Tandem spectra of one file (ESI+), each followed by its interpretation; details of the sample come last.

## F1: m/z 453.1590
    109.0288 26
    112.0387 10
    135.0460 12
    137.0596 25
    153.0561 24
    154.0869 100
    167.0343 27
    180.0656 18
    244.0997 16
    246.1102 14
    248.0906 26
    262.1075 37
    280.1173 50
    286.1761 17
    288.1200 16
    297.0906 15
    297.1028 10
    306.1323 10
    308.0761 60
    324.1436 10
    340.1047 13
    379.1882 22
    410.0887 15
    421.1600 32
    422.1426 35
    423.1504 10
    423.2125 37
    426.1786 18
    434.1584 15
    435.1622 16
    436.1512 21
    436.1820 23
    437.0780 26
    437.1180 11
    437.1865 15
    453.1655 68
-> Fragments with one fitting formula: 154.0869 C8H12NO2+, 109.0288 C6H5O2+. No formula scored well. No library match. RT 2.7 min.

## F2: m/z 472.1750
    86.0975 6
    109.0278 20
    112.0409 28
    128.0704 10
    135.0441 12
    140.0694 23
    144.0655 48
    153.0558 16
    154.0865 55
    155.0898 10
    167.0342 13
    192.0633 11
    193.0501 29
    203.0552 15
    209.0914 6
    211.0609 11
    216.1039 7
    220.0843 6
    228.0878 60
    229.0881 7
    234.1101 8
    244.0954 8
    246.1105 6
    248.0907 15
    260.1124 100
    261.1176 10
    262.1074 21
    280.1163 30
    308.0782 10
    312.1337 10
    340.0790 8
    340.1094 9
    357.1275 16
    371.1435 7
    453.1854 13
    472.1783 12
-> Fragments with one fitting formula: 154.0865 C8H12NO2+, 144.0655 C6H10NO3+. No formula scored well. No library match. RT 2.7 min.

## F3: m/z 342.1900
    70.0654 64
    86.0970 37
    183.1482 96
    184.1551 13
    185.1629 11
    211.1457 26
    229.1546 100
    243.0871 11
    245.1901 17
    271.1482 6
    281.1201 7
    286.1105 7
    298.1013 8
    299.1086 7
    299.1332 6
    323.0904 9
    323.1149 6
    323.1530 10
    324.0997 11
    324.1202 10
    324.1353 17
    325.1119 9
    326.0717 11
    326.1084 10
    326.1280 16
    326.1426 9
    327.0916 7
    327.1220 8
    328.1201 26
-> Fragments with one fitting formula: 86.0970 C5H12N+, 70.0654 C4H8N+. Often a marker: 86.0970 (leucine or isoleucine immonium), 70.0654 (proline immonium); isomers are possible. No formula scored well. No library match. RT 2.8 min.

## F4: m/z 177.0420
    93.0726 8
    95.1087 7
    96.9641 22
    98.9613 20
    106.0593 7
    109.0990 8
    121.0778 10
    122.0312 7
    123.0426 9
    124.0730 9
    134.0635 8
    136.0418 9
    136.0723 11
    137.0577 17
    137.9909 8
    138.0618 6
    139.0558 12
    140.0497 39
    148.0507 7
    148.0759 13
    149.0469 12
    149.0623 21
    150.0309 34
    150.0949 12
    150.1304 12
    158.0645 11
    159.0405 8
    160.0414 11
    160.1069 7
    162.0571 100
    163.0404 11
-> Precursor loses HCN to 150.0309, CO to 149.0469. No formula scored well. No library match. RT 2.8 min.

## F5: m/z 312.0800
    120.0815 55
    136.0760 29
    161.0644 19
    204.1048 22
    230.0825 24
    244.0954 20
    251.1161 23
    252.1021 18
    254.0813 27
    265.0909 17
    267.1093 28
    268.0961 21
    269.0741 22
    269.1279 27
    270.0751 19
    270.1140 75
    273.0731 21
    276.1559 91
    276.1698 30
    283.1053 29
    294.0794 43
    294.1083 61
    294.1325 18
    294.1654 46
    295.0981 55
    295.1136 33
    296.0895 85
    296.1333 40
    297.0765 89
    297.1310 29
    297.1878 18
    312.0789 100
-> Precursor loses HNCO to 269.0741. Fragments with one fitting formula: 120.0815 C8H10N+. Often a marker: 120.0815 (phenylalanine immonium); isomers are possible. No formula scored well. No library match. RT 2.8 min.

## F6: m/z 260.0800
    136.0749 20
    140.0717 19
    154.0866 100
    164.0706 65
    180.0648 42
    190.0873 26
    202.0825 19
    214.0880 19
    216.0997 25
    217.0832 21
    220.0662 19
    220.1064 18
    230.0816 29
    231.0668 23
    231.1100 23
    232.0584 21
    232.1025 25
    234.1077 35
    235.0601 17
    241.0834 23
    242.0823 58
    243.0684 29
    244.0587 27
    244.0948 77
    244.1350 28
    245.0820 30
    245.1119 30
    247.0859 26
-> Fragments with one fitting formula: 154.0866 C8H12NO2+, 140.0717 C7H10NO2+. No formula scored well. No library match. RT 2.8 min.

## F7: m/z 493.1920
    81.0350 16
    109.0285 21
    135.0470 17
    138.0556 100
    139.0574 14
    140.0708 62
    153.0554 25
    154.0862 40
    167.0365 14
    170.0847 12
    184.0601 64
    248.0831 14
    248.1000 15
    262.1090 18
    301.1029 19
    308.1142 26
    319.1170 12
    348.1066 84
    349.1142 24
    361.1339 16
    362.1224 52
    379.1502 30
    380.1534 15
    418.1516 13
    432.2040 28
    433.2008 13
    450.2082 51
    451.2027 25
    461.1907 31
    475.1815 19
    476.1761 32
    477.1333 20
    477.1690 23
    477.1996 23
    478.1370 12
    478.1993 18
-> Precursor loses H2O to 475.1815. Fragments with one fitting formula: 153.0554 C8H9O3+, 140.0708 C7H10NO2+, 138.0556 C7H8NO2+, 109.0285 C6H5O2+. No formula scored well. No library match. RT 2.8 min.

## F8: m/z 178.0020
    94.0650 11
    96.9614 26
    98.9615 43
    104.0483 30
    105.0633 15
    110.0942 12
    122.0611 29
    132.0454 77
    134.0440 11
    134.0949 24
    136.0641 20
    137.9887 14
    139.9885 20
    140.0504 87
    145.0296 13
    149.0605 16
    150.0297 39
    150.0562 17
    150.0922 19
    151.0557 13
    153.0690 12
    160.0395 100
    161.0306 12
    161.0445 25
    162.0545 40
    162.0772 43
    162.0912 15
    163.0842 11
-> No formula scored well. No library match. RT 2.9 min.

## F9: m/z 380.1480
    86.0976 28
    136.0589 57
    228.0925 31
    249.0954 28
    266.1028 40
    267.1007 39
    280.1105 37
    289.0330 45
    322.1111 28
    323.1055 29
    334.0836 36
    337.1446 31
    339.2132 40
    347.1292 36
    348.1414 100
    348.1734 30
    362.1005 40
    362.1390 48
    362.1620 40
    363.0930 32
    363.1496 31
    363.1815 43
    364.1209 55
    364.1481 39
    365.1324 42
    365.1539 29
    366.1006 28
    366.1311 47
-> Ion formula probably C20H23NNaO5+. RT 2.9 min.

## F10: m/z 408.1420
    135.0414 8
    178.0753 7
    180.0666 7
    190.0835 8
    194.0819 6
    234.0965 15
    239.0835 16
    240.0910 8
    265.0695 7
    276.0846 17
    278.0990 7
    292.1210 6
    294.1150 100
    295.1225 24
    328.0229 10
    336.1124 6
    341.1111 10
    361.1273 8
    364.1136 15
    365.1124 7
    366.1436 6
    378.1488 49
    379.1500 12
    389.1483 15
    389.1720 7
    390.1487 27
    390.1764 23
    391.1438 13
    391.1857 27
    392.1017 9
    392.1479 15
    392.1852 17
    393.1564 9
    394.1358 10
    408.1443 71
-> Ion formula probably C19H26N3O3S2+. RT 2.9 min.

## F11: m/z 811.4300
    86.0574 9
    96.0469 12
    113.0602 100 <C6H9O2+>
    114.0602 15
    122.0622 11
    154.0810 13
    192.1176 10
    206.0831 10
    207.1252 10 <C10H15N4O+>
    208.0999 13 <C14H12N2+•>
    210.1145 18
    223.9621 10
    225.1195 33 <C6H17N4O5+>
    226.1241 18 <C15H16NO+>
    231.0475 10
    243.1348 27 <C11H19N2O4+>
    267.2437 11 <C16H31N2O+>
    285.1434 57
    315.1404 11 <C10H23N2O9+>
    324.0406 9
    355.1982 21
    397.2030 39
    397.2267 22 <C27H29N2O+>
    398.2069 12
    415.2147 38 <C25H27N4O2+>
    416.2159 12
    463.2162 9
    499.0788 13 <C26H15N2O9+>
    599.0739 10
    624.3207 10
    639.3430 15
    657.3471 41 <C43H47NO5+•>
    681.3641 17 <C40H49N4O6+ (C6H10O3 lost)>
    793.3931 31 <C46H55N3O9+•>
    794.3829 16
    796.2520 15
-> Ion formula probably C46H59N4O9+. RT 2.9 min.
Structure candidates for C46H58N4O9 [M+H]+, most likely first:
  vinblastine, CCC1(O)CC2CN(CCc3c([nH]c4ccccc34)C(C(=O)OC)(c3cc4c(cc3OC)N(C)C3C(O)(C(=O)OC)C(OC(C)=O)C5(CC)C=CCN6CCC43C65)C2)C1 (24%)
  none of these (76%)

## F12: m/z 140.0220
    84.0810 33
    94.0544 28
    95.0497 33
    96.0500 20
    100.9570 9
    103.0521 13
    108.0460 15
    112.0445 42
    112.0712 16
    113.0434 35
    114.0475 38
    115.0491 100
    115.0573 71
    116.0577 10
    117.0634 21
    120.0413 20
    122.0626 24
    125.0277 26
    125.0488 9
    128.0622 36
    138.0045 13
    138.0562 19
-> No formula scored well. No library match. RT 2.9 min.

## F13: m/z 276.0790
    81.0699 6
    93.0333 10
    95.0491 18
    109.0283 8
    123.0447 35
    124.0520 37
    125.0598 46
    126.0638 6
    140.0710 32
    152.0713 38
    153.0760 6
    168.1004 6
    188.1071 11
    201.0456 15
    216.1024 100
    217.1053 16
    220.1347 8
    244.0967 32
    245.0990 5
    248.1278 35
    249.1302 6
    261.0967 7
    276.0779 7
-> Precursor loses C2H5NO2 to 201.0456. Fragments with one fitting formula: 123.0447 C7H7O2+, 81.0699 C6H9+. No formula scored well. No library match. RT 3.0 min.

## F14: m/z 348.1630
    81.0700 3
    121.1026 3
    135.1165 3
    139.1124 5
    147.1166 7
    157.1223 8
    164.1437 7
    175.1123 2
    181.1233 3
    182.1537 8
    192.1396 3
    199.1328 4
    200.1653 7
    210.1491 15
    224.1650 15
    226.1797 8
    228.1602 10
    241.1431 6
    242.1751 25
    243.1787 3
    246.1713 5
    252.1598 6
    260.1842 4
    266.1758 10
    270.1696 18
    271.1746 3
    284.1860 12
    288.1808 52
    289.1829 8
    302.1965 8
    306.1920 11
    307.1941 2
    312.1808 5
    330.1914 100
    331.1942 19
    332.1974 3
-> Fragments with one fitting formula: 164.1437 C11H18N+, 147.1166 C11H15+, 139.1124 C9H15O+. No formula scored well. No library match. RT 3.0 min.

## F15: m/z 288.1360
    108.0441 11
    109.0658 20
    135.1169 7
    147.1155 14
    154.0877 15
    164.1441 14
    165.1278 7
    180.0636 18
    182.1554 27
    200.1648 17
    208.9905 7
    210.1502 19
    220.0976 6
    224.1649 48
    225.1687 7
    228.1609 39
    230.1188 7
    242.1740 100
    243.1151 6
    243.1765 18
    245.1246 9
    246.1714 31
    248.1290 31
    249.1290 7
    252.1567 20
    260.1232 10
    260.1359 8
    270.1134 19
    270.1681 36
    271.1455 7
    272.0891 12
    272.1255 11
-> Precursor loses C2H8NO4P to 147.1155. Fragments with one fitting formula: 165.1278 C11H17O+, 164.1441 C11H18N+, 135.1169 C10H15+. No formula scored well. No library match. RT 3.0 min.

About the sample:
Acquired on: Xevo TQ MS
Run type: pooled QC
Data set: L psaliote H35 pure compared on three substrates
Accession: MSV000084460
